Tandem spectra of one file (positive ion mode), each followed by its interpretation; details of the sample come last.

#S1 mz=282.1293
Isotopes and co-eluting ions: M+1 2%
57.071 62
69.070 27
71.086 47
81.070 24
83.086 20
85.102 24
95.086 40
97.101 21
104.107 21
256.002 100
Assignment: By mass alone: 85.102 C6H13+, 83.086 C6H11+, 81.070 C6H9+, 71.086 C5H11+, 69.070 C5H9+. Formula: undetermined. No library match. Retention time: 697 s. Energy setting: 30.

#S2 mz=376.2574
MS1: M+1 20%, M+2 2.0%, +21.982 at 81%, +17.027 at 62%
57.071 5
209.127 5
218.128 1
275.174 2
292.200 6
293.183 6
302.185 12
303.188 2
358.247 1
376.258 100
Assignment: Ion formula C21H34N3O3+; adduct and structure open. Retention time: 695 s. Energy setting: 30.

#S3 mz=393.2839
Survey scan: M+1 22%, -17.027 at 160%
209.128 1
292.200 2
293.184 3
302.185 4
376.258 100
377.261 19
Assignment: Tentatively CC(C)(C)C(=O)Nc1cc(NC(=O)C(C)(C)C)cc(NC(=O)C(C)(C)C)c1 (C21H33N3O3, [M+NH4]+). Class: Benzene and substituted derivatives. Retention time: 695 s. Energy setting: 30.
Assigned peaks: 376.258: C21H34N3O3+
Chance of each structure for C21H33N3O3 [M+NH4]+: 0.66 CC(C)(C)C(=O)Nc1cc(NC(=O)C(C)(C)C)cc(NC(=O)C(C)(C)C)c1 | 0.05 N-[3,5-bis(2-methylbutanoylamino)phenyl]-2-methylbutanamide, CCC(C)C(=O)Nc1cc(NC(=O)C(C)CC)cc(NC(=O)C(C)CC)c1 | 0.29 not listed

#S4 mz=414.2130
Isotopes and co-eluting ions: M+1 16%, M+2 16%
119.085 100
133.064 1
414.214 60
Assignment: Tentatively CC(C)(C)C(=O)Nc1cc(NC(=O)C(C)(C)C)cc(NC(=O)C(C)(C)C)c1 (C21H33N3O3, [M+K]+). Another ion of the same compound would help confirm this. Retention time: 697 s. Energy setting: 30.
Assigned peaks: 119.085: C9H11+ | 414.214: C21H33KN3O3+ (precursor)

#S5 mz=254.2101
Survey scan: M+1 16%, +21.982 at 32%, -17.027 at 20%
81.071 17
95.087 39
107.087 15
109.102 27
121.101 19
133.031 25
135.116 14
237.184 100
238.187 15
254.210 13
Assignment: Tentative composition C15H28NO2+. The call may need more than this one scan. Retention time: 686 s. Energy setting: 30.

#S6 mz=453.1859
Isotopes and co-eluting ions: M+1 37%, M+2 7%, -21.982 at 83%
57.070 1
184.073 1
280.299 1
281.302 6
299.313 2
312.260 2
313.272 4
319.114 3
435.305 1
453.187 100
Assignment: Ion formula C24H30NaO7+; adduct and structure open. Another ion of the same compound would help confirm this. Retention time: 693 s. Energy setting: 30.

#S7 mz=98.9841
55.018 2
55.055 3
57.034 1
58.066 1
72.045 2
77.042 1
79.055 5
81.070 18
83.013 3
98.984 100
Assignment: Ion formula H4O4P+; adduct and structure open. Possibly formed in the source. The spectrum may be mixed. Retention time: 692 s. Energy setting: 30.

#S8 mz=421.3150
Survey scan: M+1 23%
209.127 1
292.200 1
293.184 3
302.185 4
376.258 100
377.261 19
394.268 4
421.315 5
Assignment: Mass differences fit C2H7N to 376.258. Candidate ion formulas, none certain: C23H41N4O3+ (score 0.42, explains 45%). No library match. Retention time: 695 s. Energy setting: 30.

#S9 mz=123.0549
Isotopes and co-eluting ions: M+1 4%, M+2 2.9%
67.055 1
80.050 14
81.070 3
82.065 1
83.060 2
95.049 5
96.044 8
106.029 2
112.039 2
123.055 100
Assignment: Tentatively Nicotinamide, NC(=O)c1cccnc1 (C6H6N2O, [M+H]+). Class: Pyridines and derivatives. Retention time: 688 s. Energy setting: 30.
Assigned peaks: 67.055: C5H7+ | 80.050: C5H6N+ | 96.044: C5H6NO+ | 106.029: C6H4NO+ | 123.055: C6H7N2O+ (precursor)
Chance of each structure for C6H6N2O [M+H]+: 0.57 Nicotinamide, NC(=O)c1cccnc1 | 0.43 not listed

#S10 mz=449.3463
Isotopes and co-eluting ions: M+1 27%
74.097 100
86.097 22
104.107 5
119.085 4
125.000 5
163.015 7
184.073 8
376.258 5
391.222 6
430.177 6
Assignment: By mass alone: 86.097 C5H12N+, 74.097 C4H12N+. Candidate ion formulas, none certain: C25H45N4O3+ (score 0.40, explains 48%). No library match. Retention time: 698 s. Energy setting: 30.

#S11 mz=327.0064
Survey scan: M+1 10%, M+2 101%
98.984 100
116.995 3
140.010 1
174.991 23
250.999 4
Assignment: Tentative composition C9H19Cl3O4P+. Retention time: 691 s. Energy setting: 30.

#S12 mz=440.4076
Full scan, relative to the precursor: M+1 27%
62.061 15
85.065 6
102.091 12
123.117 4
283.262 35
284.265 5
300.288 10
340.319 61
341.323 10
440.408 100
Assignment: Ion C27H54NO3+, likely [M+H]+ of C27H53NO3; structure open. Retention time: 687 s. Energy setting: 30.

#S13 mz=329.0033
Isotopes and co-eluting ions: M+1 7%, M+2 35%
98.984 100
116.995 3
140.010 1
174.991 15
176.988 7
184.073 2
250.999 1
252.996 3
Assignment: Tentative composition C9H19Cl3O4P+. The selected precursor is its M+2 isotope peak. Retention time: 691 s. Energy setting: 30.

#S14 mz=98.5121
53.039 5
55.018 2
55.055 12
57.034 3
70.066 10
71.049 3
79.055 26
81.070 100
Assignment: Formula: undetermined. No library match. The spectrum may be mixed. Retention time: 695 s. Energy setting: 30.

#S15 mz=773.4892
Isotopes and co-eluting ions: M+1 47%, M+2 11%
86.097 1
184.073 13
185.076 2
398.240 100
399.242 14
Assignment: Tentatively CC(C)(C)C(=O)Nc1cc(NC(=O)C(C)(C)C)cc(NC(=O)C(C)(C)C)c1 (C21H33N3O3, [2M+Na]+). Class: Benzene and substituted derivatives. Another ion of the same compound would help confirm this. Retention time: 696 s. Energy setting: 30.
Assigned peaks: 398.240: C18H32N5O5+

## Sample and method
Organism: Homo sapiens
Time: 72 h pyruvate deprivation
Method: positive mode, HSS T3 reversed phase
Strain: RKO
Treatment: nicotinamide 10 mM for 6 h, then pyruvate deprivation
Material: colorectal cancer cells
Run details: genotype: wild-type
Dataset: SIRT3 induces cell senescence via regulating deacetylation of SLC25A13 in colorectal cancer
